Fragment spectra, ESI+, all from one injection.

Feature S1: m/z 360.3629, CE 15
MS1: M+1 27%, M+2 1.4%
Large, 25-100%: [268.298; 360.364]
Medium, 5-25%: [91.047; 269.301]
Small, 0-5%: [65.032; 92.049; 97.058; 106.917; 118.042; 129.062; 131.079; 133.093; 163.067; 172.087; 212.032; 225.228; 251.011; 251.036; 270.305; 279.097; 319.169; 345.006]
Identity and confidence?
Tentatively Cetalkonium, CCCCCCCCCCCCCCCC[N+](C)(C)Cc1ccccc1 or a related isomer (C25H46N, [M]+). Likely class: Benzene and substituted derivatives. This scan alone may not settle the call. Elutes at 10.1 min.
Chance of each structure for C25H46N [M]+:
  Cetalkonium, CCCCCCCCCCCCCCCC[N+](C)(C)Cc1ccccc1: 58%
  not listed: 42%
Fragment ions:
  268.298 C18H38N+
  360.364 C25H46N+ (precursor)

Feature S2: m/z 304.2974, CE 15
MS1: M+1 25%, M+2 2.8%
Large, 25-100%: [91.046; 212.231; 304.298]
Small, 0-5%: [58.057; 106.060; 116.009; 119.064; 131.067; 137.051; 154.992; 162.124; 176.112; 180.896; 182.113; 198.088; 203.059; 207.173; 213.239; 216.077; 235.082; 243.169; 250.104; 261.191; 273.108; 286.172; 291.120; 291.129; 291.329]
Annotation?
The ion is C21H38N+. This scan alone may not settle the call. Elutes at 10.1 min.

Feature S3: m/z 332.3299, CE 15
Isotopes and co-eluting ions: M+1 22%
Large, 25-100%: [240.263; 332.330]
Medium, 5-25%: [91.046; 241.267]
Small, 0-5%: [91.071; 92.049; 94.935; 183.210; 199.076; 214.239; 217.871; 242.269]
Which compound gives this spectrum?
The ion is C23H42N+. This scan alone may not settle the call. Elutes at 10.2 min.

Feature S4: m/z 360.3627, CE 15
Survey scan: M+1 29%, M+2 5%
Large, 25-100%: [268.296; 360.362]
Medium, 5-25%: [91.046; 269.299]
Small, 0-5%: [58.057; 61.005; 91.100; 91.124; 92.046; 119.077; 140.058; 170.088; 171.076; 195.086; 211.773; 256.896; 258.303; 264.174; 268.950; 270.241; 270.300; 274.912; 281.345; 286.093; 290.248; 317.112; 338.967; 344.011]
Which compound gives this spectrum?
Tentatively Cetalkonium, CCCCCCCCCCCCCCCC[N+](C)(C)Cc1ccccc1 or a related isomer (C25H46N, [M]+). This scan alone may not settle the call. Elutes at 10.2 min.
Chance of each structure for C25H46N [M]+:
  Cetalkonium, CCCCCCCCCCCCCCCC[N+](C)(C)Cc1ccccc1: 58%
  not listed: 42%
Fragment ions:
  268.296 C18H38N+
  360.362 C25H46N+ (precursor)

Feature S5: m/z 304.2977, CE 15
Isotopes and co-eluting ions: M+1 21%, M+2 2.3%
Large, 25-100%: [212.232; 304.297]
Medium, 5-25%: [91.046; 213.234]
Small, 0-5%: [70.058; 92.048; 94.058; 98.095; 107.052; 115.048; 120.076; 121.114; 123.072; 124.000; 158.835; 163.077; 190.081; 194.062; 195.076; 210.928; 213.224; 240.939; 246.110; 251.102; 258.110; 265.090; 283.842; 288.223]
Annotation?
The ion is C21H38N+. This scan alone may not settle the call. Elutes at 10.2 min.

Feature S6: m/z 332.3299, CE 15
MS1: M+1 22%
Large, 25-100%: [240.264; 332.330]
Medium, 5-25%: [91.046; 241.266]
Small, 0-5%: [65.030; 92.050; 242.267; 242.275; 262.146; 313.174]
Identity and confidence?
The ion is C23H42N+. This scan alone may not settle the call. Elutes at 10.2 min.

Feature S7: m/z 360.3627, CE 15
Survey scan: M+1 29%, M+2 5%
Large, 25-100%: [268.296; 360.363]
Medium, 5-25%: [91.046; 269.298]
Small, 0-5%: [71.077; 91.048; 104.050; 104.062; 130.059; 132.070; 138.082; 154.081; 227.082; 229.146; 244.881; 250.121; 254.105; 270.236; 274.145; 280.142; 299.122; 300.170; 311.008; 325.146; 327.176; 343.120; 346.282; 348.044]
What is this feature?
Tentatively Cetalkonium, CCCCCCCCCCCCCCCC[N+](C)(C)Cc1ccccc1 or a related isomer (C25H46N, [M]+). Elutes at 10.2 min.
Chance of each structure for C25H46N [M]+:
  Cetalkonium, CCCCCCCCCCCCCCCC[N+](C)(C)Cc1ccccc1: 63%
  not listed: 37%
Fragment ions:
  268.296 C18H38N+
  360.363 C25H46N+ (precursor)

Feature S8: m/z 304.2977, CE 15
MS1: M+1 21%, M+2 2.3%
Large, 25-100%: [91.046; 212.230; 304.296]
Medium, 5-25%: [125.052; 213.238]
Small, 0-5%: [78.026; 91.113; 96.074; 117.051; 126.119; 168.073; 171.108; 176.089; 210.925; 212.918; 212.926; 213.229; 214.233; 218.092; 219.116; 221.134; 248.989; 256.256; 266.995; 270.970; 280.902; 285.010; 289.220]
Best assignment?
The ion is C21H38N+. This scan alone may not settle the call. Some main peaks are unassigned, so the spectrum may be mixed. Elutes at 10.2 min.

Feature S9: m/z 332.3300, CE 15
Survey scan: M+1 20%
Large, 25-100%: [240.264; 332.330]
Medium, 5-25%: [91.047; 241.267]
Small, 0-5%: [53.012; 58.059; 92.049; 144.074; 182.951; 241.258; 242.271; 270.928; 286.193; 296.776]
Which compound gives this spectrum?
The ion is C23H42N+. This scan alone may not settle the call. Elutes at 10.2 min.

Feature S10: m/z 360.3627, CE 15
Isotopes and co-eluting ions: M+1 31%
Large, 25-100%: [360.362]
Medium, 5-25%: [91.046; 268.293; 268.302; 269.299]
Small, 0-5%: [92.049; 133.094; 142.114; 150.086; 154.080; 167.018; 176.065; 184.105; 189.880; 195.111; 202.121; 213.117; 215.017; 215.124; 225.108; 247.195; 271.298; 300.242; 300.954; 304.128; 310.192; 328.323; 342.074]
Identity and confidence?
Best ion formula, uncertain: C25H46N+. This scan alone may not settle the call. Elutes at 10.2 min.

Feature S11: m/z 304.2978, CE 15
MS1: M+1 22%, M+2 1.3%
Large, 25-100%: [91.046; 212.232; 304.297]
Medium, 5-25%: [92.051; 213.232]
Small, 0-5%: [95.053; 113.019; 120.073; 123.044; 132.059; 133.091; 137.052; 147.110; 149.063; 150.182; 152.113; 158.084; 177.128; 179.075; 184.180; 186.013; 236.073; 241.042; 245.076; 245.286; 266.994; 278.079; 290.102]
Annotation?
The ion is C21H38N+. This scan alone may not settle the call. Some main peaks are unassigned, so the spectrum may be mixed. Elutes at 10.2 min.

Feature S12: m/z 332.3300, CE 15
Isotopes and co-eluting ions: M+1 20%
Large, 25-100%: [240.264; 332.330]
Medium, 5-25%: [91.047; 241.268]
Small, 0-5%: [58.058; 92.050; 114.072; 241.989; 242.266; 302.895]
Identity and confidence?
The ion is C23H42N+. This scan alone may not settle the call. Elutes at 10.2 min.

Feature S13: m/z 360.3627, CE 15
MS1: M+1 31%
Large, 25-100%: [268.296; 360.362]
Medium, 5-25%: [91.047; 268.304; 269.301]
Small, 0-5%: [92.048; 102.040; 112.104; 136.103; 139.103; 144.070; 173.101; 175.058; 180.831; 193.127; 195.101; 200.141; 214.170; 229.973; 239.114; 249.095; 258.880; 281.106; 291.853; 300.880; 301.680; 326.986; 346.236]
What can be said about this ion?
Best ion formula, uncertain: C25H46N+. This scan alone may not settle the call. Elutes at 10.2 min.

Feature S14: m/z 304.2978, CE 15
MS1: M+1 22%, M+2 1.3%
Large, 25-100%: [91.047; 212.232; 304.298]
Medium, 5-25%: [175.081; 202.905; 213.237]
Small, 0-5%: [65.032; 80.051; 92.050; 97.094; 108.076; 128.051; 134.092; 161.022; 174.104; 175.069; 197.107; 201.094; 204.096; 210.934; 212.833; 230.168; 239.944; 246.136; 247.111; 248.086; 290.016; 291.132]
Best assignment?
The ion is C21H38N+. This scan alone may not settle the call. Elutes at 10.2 min.

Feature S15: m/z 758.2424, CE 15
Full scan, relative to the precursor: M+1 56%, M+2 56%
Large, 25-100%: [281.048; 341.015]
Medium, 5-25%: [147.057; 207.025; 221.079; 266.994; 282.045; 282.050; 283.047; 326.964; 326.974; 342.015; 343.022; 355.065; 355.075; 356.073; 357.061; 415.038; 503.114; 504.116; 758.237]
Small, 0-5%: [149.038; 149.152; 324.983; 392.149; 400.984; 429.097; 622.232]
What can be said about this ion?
Best ion formula, uncertain: C33H44NO19+. This scan alone may not settle the call. Elutes at 10.2 min.
Fragment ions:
  221.079 C12H13O4+
  281.048 C9H13O10+
  282.045 C8H12NO10+
  355.065 C15H15O10+
  429.097 C18H21O12+
  503.114 C24H23O12+
  622.232 C26H40NO16+

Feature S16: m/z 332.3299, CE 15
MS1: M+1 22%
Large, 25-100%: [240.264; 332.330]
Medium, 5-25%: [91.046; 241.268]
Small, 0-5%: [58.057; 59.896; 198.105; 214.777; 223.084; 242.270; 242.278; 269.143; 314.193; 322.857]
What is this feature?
The ion is C23H42N+. This scan alone may not settle the call. Elutes at 10.2 min.

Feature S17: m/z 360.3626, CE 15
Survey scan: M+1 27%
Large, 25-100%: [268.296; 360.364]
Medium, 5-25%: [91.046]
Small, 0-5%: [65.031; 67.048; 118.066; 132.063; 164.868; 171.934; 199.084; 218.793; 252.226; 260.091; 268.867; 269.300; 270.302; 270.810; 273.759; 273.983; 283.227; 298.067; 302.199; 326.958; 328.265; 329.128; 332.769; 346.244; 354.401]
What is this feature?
Tentatively Cetalkonium, CCCCCCCCCCCCCCCC[N+](C)(C)Cc1ccccc1 or a related isomer (C25H46N, [M]+). This scan alone may not settle the call. Elutes at 10.3 min.
Chance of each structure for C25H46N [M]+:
  Cetalkonium, CCCCCCCCCCCCCCCC[N+](C)(C)Cc1ccccc1: 58%
  not listed: 42%
Fragment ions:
  268.296 C18H38N+
  360.364 C25H46N+ (precursor)

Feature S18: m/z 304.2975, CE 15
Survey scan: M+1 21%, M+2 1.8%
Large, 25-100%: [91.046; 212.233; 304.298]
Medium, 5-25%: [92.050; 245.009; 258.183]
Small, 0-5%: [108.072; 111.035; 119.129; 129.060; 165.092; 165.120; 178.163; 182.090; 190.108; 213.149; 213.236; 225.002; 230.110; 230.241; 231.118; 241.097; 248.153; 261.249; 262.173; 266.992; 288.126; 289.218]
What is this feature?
The ion is C21H38N+. This scan alone may not settle the call. Elutes at 10.3 min.

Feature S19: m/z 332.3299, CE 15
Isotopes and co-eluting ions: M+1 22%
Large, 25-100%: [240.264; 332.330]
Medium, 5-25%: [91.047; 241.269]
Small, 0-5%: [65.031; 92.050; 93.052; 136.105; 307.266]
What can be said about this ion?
The ion is C23H42N+. This scan alone may not settle the call. Elutes at 10.3 min.

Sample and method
MS platform: Waters SYNAPT G2-S
